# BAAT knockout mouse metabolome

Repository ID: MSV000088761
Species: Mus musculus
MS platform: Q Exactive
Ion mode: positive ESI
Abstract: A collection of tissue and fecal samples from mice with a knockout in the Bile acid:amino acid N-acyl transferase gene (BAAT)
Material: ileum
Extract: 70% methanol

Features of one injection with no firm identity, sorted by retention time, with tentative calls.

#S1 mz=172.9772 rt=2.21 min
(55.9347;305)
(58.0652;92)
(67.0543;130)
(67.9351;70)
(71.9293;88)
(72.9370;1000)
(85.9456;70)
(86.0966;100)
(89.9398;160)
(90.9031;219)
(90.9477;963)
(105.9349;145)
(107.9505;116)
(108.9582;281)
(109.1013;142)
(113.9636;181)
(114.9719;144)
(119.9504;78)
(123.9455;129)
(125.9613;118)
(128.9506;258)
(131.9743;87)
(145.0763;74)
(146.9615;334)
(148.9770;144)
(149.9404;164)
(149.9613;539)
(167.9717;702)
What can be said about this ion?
Reads as inorganic or metal-containing ion. Estimated probability 0.80.

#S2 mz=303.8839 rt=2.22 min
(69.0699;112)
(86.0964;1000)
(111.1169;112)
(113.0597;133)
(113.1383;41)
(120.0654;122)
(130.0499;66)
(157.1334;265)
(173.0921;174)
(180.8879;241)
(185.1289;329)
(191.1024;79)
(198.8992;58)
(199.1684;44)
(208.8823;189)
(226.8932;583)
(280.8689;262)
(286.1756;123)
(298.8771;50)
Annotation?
Reads as inorganic or metal-containing ion. This scan alone may not settle the call. Estimated probability 0.78.

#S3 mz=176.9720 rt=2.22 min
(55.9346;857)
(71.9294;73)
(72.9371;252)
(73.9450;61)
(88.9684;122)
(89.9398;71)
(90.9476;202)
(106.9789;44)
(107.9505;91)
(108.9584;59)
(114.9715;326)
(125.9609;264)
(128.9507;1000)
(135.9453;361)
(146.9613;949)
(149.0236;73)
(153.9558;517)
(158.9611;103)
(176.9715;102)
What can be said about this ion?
Reads as inorganic or metal-containing ion. Estimated probability 0.80.

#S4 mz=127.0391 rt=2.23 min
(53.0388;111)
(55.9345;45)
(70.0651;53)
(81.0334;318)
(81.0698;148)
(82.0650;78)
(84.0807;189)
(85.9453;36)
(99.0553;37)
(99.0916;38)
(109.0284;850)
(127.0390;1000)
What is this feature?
Precursor loses H2O to 109.0284, CH2O2 to 81.0334, C2H2O3 to 53.0388. Fragments with one fitting formula: 109.0284 C6H5O2+, 81.0334 C5H5O+, 53.0388 C4H5+.

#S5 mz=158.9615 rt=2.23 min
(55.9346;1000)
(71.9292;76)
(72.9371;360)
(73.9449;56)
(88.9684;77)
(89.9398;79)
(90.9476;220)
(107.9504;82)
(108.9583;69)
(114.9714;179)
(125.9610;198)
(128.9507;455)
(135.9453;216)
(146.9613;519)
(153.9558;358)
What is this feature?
Reads as inorganic or metal-containing ion. Estimated probability 0.80.

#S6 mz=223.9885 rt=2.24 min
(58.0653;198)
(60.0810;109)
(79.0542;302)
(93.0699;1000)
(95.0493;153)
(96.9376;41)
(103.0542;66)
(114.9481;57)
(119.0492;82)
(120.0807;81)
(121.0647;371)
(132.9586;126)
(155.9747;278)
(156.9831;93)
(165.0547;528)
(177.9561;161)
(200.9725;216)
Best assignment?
No annotation.

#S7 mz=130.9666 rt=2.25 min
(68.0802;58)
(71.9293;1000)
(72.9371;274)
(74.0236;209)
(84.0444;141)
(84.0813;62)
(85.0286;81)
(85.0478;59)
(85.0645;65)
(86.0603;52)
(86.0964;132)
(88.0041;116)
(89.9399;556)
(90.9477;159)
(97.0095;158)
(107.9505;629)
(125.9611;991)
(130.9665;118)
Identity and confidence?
Likely iron adduct ion: FeC2H5NO2+. Estimated probability 0.97.

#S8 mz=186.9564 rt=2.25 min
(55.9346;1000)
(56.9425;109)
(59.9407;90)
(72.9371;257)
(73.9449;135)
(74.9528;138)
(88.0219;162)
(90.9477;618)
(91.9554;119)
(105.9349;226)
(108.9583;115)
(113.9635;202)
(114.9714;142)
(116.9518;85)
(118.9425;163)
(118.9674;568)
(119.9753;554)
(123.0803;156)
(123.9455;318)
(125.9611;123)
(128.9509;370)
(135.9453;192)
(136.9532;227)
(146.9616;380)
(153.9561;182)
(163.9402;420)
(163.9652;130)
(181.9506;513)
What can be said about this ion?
Reads as inorganic or metal-containing ion. Estimated probability 0.80.

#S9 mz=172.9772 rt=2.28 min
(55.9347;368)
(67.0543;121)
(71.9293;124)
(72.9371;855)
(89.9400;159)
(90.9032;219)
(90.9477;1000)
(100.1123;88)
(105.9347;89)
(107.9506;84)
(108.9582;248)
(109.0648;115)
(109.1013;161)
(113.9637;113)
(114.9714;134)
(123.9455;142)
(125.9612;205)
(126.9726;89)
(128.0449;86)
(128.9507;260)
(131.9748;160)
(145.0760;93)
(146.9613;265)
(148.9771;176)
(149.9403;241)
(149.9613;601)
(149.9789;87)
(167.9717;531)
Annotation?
Reads as inorganic or metal-containing ion. Estimated probability 0.80.

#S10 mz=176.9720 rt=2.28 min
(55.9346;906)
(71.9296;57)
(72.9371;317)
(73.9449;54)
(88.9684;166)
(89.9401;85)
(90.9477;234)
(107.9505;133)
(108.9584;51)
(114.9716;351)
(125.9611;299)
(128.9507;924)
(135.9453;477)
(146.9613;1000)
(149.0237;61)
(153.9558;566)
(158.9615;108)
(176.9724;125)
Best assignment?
Reads as inorganic or metal-containing ion. Estimated probability 0.80.

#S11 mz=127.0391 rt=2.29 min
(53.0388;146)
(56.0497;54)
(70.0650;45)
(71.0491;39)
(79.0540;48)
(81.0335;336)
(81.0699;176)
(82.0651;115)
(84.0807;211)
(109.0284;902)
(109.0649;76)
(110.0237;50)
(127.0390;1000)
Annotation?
Precursor loses H2O to 109.0284, CH2O2 to 81.0335, C2H2O3 to 53.0388. Fragments with one fitting formula: 109.0284 C6H5O2+, 81.0335 C5H5O+, 79.0540 C6H7+, 53.0388 C4H5+.

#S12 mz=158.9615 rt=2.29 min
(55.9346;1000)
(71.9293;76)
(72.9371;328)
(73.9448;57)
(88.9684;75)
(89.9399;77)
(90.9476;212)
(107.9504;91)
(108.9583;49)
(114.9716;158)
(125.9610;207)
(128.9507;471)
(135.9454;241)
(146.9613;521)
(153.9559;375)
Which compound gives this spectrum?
Reads as inorganic or metal-containing ion. Estimated probability 0.80.

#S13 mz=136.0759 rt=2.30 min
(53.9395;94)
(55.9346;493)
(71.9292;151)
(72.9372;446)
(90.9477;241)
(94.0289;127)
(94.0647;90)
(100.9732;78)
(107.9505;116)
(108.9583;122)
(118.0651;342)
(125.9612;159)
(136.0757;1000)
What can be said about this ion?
Tentative composition C8H10NO+.

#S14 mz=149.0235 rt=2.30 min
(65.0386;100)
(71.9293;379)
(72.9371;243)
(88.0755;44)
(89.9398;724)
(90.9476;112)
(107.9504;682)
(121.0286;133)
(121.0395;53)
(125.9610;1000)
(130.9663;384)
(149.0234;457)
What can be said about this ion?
Reads as inorganic or metal-containing ion. Estimated probability 0.80.

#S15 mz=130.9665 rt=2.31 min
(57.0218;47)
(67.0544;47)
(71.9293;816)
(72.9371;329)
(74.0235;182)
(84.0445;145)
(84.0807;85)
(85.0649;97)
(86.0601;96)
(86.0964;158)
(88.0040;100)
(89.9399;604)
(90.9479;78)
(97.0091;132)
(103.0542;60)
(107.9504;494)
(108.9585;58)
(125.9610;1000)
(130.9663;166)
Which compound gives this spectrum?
Likely iron adduct ion: FeC2H5NO2+. Estimated probability 0.97.

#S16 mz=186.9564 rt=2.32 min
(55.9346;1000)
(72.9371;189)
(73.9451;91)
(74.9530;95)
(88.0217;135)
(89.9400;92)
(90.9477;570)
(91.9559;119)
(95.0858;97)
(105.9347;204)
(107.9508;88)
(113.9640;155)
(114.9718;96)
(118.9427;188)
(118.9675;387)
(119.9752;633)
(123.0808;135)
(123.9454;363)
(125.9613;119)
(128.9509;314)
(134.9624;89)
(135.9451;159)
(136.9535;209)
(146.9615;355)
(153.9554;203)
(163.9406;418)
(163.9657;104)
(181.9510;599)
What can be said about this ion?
Reads as inorganic or metal-containing ion. Estimated probability 0.80.

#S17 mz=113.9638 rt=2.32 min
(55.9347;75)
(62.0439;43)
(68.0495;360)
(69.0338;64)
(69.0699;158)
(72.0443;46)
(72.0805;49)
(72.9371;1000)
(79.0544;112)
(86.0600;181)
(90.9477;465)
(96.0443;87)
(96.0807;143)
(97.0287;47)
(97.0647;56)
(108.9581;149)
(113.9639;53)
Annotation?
Likely iron adduct ion: FeC2H4NO+. Estimated probability 0.97.

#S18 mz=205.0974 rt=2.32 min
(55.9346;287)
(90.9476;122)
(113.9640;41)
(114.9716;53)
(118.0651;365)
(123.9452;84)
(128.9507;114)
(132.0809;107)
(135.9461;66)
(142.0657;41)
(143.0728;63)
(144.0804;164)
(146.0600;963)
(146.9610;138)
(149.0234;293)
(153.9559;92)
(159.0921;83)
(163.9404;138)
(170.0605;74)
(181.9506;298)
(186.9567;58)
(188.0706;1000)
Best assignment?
[M+H]+ of C11H12N2O2; a weak lead is Tryptophan, NC(Cc1c[nH]c2ccccc12)C(=O)O or something close to it. This scan alone may not settle the call. Estimated probability 0.60.
Chance of each structure for C11H12N2O2 [M+H]+: Tryptophan, NC(Cc1c[nH]c2ccccc12)C(=O)O (0.47); something else (0.53)
Peak formulas, by exact mass: 118.0651 C8H8N+ (loss of C3H5NO2); 132.0809 C9H10N+ (loss of C2H3NO2); 142.0657 C10H8N+ (loss of CH5NO2); 144.0804 C10H10N+ (loss of CH3NO2); 146.0600 C9H8NO+ (loss of C2H5NO); 159.0921 C10H11N2+ (loss of CH2O2); 170.0605 C11H8NO+ (loss of H2O + NH3); 188.0706 C11H10NO2+ (loss of NH3)

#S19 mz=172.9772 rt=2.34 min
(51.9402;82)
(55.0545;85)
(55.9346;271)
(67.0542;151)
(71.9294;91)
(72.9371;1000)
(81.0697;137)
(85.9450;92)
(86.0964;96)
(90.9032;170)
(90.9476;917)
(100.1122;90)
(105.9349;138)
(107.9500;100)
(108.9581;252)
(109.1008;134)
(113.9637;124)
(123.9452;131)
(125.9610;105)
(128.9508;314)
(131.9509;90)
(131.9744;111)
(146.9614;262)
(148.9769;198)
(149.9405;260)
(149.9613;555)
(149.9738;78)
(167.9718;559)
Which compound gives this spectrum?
Reads as inorganic or metal-containing ion. Estimated probability 0.80.
